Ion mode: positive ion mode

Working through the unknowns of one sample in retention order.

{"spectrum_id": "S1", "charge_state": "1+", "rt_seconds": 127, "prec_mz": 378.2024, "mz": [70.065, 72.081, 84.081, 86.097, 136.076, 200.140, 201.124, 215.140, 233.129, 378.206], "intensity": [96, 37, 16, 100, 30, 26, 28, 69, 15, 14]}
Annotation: [M+H]+ of C19H27N3O5; a weak lead is Tyr-Pro-Val, CC(C)C(NC(=O)C1CCCN1C(=O)C(N)Cc1ccc(O)cc1)C(=O)O or something close to it.
Candidates for C19H27N3O5 [M+H]+, with the chance of each: 0.64 Tyr-Pro-Val, CC(C)C(NC(=O)C1CCCN1C(=O)C(N)Cc1ccc(O)cc1)C(=O)O; 0.03 Pro-Tyr-Val, CC(C)C(NC(=O)C(Cc1ccc(O)cc1)NC(=O)C1CCCN1)C(=O)O; 0.33 not listed
Assigned peaks: 378.206 = C19H28N3O5+ precursor; 233.129 = C13H17N2O2+; 215.140 = C10H19N2O3+; 201.124 = C9H17N2O3+; 200.140 = C9H18N3O2+; 136.076 = C8H10NO+; 86.097 = C5H12N+; 84.081 = C5H10N+; 72.081 = C4H10N+; 70.065 = C4H8N+

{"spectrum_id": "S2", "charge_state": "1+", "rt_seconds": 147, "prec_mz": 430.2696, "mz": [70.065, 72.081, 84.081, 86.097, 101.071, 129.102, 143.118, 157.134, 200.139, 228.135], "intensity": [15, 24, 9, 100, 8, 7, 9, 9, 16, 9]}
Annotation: Fragments with one fitting formula: 157.134 C8H17N2O+, 101.071 C4H9N2O+, 86.097 C5H12N+, 84.081 C5H10N+, 72.081 C4H10N+, 70.065 C4H8N+. Commonly read as 86.097 (leucine or isoleucine immonium), 70.065 (proline immonium), though other structures fit. Candidate ion formulas, none certain: C24H36N3O4+, score 0.26.

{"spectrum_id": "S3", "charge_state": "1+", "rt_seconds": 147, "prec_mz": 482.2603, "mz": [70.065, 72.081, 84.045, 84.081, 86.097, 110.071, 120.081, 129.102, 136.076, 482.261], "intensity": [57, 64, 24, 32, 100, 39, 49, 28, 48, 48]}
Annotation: Tentative composition C20H37N5NaO7+. Another ion of the same compound would help confirm this.
Assigned peaks: 482.261 = C20H37N5NaO7+ precursor; 136.076 = C8H10NO+; 129.102 = C6H13N2O+; 120.081 = C8H10N+; 110.071 = C5H8N3+; 86.097 = C5H12N+; 84.081 = C5H10N+; 84.045 = C4H6NO+; 72.081 = C4H10N+; 70.065 = C4H8N+

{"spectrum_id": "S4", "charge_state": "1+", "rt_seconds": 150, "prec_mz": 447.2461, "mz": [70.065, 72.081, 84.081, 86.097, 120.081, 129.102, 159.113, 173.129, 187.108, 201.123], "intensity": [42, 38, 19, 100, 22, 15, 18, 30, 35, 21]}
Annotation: Ion C19H35N4O8+, likely [M+H]+ of C19H34N4O8; structure open.
Assigned peaks: 201.123 = C9H17N2O3+; 187.108 = C8H15N2O3+; 173.129 = C8H17N2O2+; 159.113 = C7H15N2O2+; 129.102 = C6H13N2O+; 120.081 = C8H10N+; 86.097 = C5H12N+; 84.081 = C5H10N+; 72.081 = C4H10N+; 70.065 = C4H8N+

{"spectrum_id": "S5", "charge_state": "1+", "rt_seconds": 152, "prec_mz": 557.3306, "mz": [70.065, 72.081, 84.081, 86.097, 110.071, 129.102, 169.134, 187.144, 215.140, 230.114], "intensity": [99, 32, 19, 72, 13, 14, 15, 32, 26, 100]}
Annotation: Ion C25H45N6O8+, likely [M+H]+ of C25H44N6O8; structure open. Class: Polypeptides.
Assigned peaks: 230.114 = C9H16N3O4+; 215.140 = C10H19N2O3+; 187.144 = C9H19N2O2+; 169.134 = C9H17N2O+; 129.102 = C6H13N2O+; 110.071 = C5H8N3+; 86.097 = C5H12N+; 84.081 = C5H10N+; 72.081 = C4H10N+; 70.065 = C4H8N+

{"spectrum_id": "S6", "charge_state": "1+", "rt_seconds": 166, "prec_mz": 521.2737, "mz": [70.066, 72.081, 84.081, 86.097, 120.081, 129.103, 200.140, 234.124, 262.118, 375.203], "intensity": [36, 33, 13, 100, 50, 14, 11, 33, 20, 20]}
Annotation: Tentative composition C24H37N6O7+.
Assigned peaks: 375.203 = C19H27N4O4+; 262.118 = C13H16N3O3+; 234.124 = C12H16N3O2+; 200.140 = C9H18N3O2+; 129.103 = C6H13N2O+; 120.081 = C8H10N+; 86.097 = C5H12N+; 84.081 = C5H10N+; 72.081 = C4H10N+; 70.066 = C4H8N+

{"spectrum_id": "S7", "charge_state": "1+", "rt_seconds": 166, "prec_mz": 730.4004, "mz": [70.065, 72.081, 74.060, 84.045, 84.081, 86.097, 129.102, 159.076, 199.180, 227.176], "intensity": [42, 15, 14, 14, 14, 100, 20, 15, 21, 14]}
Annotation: Fragments with one fitting formula: 159.076 C6H11N2O3+, 86.097 C5H12N+, 84.081 C5H10N+, 84.045 C4H6NO+, 74.060 C3H8NO+, 72.081 C4H10N+, 70.065 C4H8N+. Commonly read as 86.097 (leucine or isoleucine immonium), 70.065 (proline immonium), though other structures fit.

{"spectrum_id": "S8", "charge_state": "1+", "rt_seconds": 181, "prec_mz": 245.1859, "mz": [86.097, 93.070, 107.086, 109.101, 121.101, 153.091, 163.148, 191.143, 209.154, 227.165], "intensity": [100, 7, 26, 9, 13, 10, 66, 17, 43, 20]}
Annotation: [M+H]+ of C12H24N2O3; a weak lead is Leucylleucine, CC(C)CC(N)C(=O)NC(CC(C)C)C(=O)O or something close to it. Class: Carboxylic acids and derivatives.
Candidates for C12H24N2O3 [M+H]+, with the chance of each: 0.07 Leucylleucine, CC(C)CC(N)C(=O)NC(CC(C)C)C(=O)O; 0.05 H-Leu-Ile-OH, CCC(C)C(NC(=O)C(N)CC(C)C)C(=O)O; 0.04 Isoleucylisoleucine, CCC(C)C(N)C(=O)NC(C(=O)O)C(C)CC; 0.84 not listed
Assigned peaks: 153.091 = C9H13O2+ (C3H12N2O lost); 121.101 = C9H13+; 109.101 = C8H13+; 107.086 = C8H11+; 93.070 = C7H9+; 86.097 = C5H12N+

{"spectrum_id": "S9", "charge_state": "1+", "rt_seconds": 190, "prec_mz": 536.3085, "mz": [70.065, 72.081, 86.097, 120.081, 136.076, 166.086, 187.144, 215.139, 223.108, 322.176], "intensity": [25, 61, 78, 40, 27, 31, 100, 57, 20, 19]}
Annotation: Ion C26H42N5O7+, likely [M+H]+ of C26H41N5O7; structure open.
Assigned peaks: 322.176 = C16H24N3O4+; 223.108 = C11H15N2O3+; 215.139 = C10H19N2O3+; 187.144 = C9H19N2O2+; 166.086 = C9H12NO2+; 136.076 = C8H10NO+; 120.081 = C8H10N+; 86.097 = C5H12N+; 72.081 = C4H10N+; 70.065 = C4H8N+

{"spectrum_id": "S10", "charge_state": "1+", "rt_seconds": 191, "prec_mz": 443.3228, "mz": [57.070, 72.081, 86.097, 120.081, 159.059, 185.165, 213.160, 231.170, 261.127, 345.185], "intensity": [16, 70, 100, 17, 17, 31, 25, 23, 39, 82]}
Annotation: Ion C22H43N4O5+, likely [M+H]+ of C22H42N4O5; structure open.
Assigned peaks: 231.170 = C11H23N2O3+; 213.160 = C11H21N2O2+; 185.165 = C10H21N2O+; 120.081 = C8H10N+; 86.097 = C5H12N+; 72.081 = C4H10N+; 57.070 = C4H9+

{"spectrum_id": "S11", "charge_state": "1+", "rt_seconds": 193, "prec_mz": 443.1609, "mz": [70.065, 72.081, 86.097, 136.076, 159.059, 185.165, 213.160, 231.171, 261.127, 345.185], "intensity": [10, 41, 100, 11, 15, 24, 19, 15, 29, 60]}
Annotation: Ion C16H32N2O8PS+, likely [M+H]+ of C16H31N2O8PS; structure open. Class: Carboxylic acids and derivatives.
Assigned peaks: 345.185 = C16H29N2O4S+ (H3PO4 lost); 231.171 = C11H23N2O3+; 213.160 = C11H21N2O2+; 185.165 = C10H21N2O+; 159.059 = C6H11N2OS+; 136.076 = C8H10NO+; 86.097 = C5H12N+; 72.081 = C4H10N+; 70.065 = C4H8N+

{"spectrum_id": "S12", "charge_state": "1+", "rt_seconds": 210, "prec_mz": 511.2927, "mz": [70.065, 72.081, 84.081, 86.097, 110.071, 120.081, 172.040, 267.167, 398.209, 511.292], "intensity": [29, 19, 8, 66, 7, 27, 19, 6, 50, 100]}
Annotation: Fragments with one fitting formula: 120.081 C8H10N+, 86.097 C5H12N+, 84.081 C5H10N+, 72.081 C4H10N+, 70.065 C4H8N+. Commonly read as 120.081 (phenylalanine immonium), 86.097 (leucine or isoleucine immonium), 70.065 (proline immonium), though other structures fit.

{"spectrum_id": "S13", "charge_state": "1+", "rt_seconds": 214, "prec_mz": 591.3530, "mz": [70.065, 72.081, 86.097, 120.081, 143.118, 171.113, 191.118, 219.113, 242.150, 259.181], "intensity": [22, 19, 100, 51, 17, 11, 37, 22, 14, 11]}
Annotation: [M+H]+ of C29H46N6O7; a weak lead is CCC(C)C(NC(=O)C(C)NC(=O)C(Cc1ccccc1)NC(=O)CNC(=O)C(C)N)C(=O)NC(CC(C)C)C(=O)O or something close to it.
Assigned peaks: 259.181 = C16H23N2O+; 242.150 = C11H20N3O3+; 219.113 = C12H15N2O2+; 191.118 = C11H15N2O+; 171.113 = C8H15N2O2+; 143.118 = C7H15N2O+; 120.081 = C8H10N+; 86.097 = C5H12N+; 72.081 = C4H10N+; 70.065 = C4H8N+

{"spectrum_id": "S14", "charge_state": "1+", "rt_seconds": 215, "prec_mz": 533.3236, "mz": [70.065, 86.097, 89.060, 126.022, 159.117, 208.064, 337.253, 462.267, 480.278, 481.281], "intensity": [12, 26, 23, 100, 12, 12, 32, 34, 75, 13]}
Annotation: [M+NH4]+ of C26H45NO7S; a weak lead is taurohyocholic acid, CC(CCC(=O)NCCS(=O)(=O)O)C1CCC2C3C(O)C(O)C4CC(O)CCC4(C)C3CCC12C or something close to it. Class: Steroids and steroid derivatives.
Candidates for C26H45NO7S [M+NH4]+, with the chance of each: 0.19 taurohyocholic acid, CC(CCC(=O)NCCS(=O)(=O)O)C1CCC2C3C(O)C(O)C4CC(O)CCC4(C)C3CCC12C; 0.09 CC(CCC(=O)NCCS(=O)(=O)O)C1CCC2C3(O)CCC4CC(O)CCC4(C)C3CC(O)C12C; 0.72 not listed
Assigned peaks: 480.278 = C26H42NO5S+ (2 H2O + NH3 lost); 462.267 = C26H40NO4S+ (H9NO3 lost); 208.064 = C7H14NO4S+; 159.117 = C12H15+; 126.022 = C2H8NO3S+; 86.097 = C5H12N+; 70.065 = C4H8N+

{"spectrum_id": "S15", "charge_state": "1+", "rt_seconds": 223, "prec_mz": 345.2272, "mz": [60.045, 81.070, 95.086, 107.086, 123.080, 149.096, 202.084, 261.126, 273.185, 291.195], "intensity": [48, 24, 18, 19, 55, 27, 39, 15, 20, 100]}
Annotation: [M+H]+ of C18H32O6; a weak lead is delta14-9-PhytoF, CCC(O)C=CC(O)C1CC(O)C(CCCCCCCC(=O)O)O1 or something close to it.
Candidates for C18H32O6 [M+H]+, with the chance of each: 0.06 delta14-10-PhytoF, CCC(O)C=CC1OC(C(O)CCCCCCCC(=O)O)CC1O; 0.05 FA 18:2+4O, CCC(O)C1CC(O)C(C=CC(O)CCCCCCCC(=O)O)O1; 0.04 delta14-9-PhytoF, CCC(O)C=CC(O)C1CC(O)C(CCCCCCCC(=O)O)O1; 0.85 not listed
Assigned peaks: 291.195 = C18H27O3+ (3 H2O lost); 273.185 = C18H25O2+ (H8O4 lost); 149.096 = C10H13O+; 123.080 = C8H11O+; 107.086 = C8H11+; 95.086 = C7H11+; 81.070 = C6H9+

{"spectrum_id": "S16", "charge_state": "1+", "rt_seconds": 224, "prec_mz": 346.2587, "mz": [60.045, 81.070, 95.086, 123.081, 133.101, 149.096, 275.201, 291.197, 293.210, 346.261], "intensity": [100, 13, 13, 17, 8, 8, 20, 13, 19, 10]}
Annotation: Tentative composition C18H36NO5+.
Assigned peaks: 346.261 = C18H36NO5+ precursor; 293.210 = C18H29O3+ (2 H2O + NH3 lost); 275.201 = C18H27O2+ (H9NO3 lost); 149.096 = C10H13O+; 133.101 = C10H13+; 123.081 = C8H11O+; 95.086 = C7H11+; 81.070 = C6H9+; 60.045 = C2H6NO+

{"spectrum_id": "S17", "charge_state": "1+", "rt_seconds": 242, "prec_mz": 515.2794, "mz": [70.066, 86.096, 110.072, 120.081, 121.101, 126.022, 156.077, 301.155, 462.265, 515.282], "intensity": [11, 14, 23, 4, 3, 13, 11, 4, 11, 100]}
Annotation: Fragments with one fitting formula: 121.101 C9H13+, 120.081 C8H10N+, 86.096 C5H12N+, 70.066 C4H8N+. Commonly read as 120.081 (phenylalanine immonium), 86.096 (leucine or isoleucine immonium), 70.066 (proline immonium), though other structures fit.

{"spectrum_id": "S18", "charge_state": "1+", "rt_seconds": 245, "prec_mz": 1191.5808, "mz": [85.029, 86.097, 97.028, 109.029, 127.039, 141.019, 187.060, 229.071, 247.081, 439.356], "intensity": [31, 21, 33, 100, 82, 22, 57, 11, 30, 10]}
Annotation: Fragments with one fitting formula: 86.097 C5H12N+, 85.029 C4H5O2+. Commonly read as 86.097 (leucine or isoleucine immonium), though other structures fit.

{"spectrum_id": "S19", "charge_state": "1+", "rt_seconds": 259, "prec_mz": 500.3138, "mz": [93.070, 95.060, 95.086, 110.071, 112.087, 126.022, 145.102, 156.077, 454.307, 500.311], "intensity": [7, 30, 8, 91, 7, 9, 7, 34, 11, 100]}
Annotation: Fragments with one fitting formula: 156.077 C6H10N3O2+, 145.102 C11H13+, 95.086 C7H11+, 95.060 C5H7N2+, 93.070 C7H9+. Candidate ion formulas, none certain: C28H42N3O5+, score 0.18.

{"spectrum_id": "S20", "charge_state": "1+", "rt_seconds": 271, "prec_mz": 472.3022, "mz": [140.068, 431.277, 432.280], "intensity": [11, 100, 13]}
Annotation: Tentative composition C26H43NNaO5+. Another ion of the same compound would help confirm this.
Assigned peaks: 140.068 = C5H11NNaO2+

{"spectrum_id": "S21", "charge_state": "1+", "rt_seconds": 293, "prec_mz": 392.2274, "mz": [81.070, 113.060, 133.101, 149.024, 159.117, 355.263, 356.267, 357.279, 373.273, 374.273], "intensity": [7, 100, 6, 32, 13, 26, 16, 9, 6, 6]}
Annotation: Tentatively C=C(C)C(=O)OCCOCCOCCOCCOCCOC(=O)C(=C)C (C18H30O8, [M+NH4]+). This scan alone may not settle the call.
Candidates for C18H30O8 [M+NH4]+, with the chance of each: 0.66 C=C(C)C(=O)OCCOCCOCCOCCOCCOC(=O)C(=C)C; 0.34 not listed
Assigned peaks: 159.117 = C12H15+; 149.024 = C8H5O3+; 133.101 = C10H13+; 113.060 = C6H9O2+; 81.070 = C6H9+

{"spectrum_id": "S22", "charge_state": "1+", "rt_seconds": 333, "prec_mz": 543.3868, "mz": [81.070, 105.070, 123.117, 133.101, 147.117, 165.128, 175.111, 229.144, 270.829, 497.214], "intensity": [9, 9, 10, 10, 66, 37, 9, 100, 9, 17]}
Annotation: Fragments with one fitting formula: 165.128 C11H17O+, 147.117 C11H15+, 133.101 C10H13+, 123.117 C9H15+, 105.070 C8H9+, 81.070 C6H9+. Candidate ion formulas, none certain: C30H55O8+, score 0.28.

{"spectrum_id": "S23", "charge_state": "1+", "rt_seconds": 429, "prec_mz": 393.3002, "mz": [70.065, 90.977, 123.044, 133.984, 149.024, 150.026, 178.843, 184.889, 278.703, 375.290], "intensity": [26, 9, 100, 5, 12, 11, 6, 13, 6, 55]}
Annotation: Precursor loses H2O to 375.290. Fragments with one fitting formula: 70.065 C4H8N+. Commonly read as 70.065 (proline immonium), though other structures fit.
